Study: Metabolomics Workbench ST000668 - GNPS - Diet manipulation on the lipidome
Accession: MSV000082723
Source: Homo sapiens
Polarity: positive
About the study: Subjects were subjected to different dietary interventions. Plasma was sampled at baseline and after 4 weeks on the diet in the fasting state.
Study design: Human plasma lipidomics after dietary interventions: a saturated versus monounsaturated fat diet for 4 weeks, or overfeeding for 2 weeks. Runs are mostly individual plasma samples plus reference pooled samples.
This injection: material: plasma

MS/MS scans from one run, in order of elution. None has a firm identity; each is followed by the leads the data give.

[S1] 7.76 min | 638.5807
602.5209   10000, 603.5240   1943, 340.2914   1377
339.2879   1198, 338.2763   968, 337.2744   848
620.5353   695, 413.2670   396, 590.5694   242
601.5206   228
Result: Best ion formula, uncertain: C40H77O5+. The selected precursor is its M+1 isotope peak.

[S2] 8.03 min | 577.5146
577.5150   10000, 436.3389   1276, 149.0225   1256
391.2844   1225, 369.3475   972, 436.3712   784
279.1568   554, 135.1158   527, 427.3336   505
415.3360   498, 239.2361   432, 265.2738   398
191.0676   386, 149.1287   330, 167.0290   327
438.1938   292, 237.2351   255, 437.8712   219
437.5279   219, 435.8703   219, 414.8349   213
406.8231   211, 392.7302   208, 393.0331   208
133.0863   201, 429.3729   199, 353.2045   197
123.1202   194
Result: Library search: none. No formula scored well. Small ions: 133.0863 C6H13O3+.

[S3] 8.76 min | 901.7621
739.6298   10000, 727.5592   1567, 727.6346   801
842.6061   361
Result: Best ion formula, uncertain: C55H101N2O7+. This ion alone may not settle the call. Estimated probability 0.77.

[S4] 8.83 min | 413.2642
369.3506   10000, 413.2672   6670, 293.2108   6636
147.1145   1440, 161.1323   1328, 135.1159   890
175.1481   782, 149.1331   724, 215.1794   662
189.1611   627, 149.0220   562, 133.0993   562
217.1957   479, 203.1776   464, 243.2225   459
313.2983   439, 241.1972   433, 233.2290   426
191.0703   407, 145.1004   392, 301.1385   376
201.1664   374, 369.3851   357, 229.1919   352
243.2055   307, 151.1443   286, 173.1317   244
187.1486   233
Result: C24H38NaO4+; most likely C24H38O4 as [M+Na]+. No structure assigned.

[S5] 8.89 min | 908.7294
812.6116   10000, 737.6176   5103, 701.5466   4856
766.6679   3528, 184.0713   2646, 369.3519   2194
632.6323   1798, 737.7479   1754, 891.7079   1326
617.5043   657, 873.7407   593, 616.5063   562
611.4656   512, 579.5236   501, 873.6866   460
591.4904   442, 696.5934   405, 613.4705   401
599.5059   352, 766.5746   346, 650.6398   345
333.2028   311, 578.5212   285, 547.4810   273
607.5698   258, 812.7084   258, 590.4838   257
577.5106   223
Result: Best ion formula, uncertain: C55H99NNaO7+. This ion alone may not settle the call.

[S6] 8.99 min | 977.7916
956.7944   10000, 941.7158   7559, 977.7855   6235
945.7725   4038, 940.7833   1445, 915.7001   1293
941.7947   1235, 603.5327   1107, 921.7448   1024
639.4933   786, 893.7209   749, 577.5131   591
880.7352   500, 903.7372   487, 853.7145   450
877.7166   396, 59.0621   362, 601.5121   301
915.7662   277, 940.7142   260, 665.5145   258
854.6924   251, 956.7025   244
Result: Best ion formula, uncertain: C61H105N2O7+. This ion alone may not settle the call. Much of the strong signal is not assigned to this ion.

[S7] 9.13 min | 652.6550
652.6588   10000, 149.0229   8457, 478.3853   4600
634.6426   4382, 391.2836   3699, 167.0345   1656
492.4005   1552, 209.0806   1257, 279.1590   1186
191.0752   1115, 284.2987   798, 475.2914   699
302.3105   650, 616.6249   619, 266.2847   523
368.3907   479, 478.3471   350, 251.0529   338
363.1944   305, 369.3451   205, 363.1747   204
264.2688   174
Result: Best ion formula, uncertain: C42H86NO3+. This scan alone may not settle the call.

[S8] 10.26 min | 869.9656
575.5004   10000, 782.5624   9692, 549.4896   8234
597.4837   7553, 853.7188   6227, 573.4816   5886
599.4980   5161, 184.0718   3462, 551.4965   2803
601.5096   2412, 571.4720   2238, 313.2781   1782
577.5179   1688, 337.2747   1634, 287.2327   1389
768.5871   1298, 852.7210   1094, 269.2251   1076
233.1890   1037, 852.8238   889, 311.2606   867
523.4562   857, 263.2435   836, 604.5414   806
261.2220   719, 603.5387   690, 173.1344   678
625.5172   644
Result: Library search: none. No formula scored well.

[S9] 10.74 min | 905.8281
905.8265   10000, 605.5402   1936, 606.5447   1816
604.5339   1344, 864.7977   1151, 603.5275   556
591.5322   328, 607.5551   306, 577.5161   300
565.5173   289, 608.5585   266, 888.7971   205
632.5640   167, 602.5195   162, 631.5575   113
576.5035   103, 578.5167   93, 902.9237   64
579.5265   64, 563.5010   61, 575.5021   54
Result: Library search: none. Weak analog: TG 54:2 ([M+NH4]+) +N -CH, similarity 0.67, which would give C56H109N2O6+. No formula scored well. Losses from the precursor: NH3 to 888.7971.

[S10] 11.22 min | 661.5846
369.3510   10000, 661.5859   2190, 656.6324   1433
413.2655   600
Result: Likely the lipid CE 17:0 (C44H78O2, [M+Na]+). This ion alone may not settle the call. Estimated probability 0.82.
